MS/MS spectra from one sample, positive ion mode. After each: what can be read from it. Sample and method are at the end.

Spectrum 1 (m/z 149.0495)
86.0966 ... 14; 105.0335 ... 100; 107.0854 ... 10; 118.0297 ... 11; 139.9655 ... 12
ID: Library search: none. No formula scored well. RT 111 s.

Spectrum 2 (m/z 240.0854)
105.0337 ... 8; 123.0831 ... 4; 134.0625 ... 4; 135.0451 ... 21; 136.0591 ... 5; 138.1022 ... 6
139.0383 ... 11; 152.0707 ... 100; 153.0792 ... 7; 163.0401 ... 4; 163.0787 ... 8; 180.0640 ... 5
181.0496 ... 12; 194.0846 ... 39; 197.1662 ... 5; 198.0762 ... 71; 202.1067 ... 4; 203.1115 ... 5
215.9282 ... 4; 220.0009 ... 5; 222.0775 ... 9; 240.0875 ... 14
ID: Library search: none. No formula scored well. By mass alone: 152.0707 C8H10NO2+. RT 43 s.

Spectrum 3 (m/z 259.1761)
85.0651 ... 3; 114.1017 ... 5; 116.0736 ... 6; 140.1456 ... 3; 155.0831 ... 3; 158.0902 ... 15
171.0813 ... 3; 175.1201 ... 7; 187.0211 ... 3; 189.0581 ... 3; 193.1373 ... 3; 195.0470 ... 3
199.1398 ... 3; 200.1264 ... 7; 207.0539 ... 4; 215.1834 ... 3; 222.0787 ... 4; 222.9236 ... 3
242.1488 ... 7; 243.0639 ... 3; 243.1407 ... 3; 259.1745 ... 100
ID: Best ion formula, uncertain: C11H23N4O3+. RT 47 s.

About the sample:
Organism: Homo sapiens
MS platform: maXis
Material: feces
Dataset: Danone fermentation study
Tags: fecal, fermentation, fermented foods
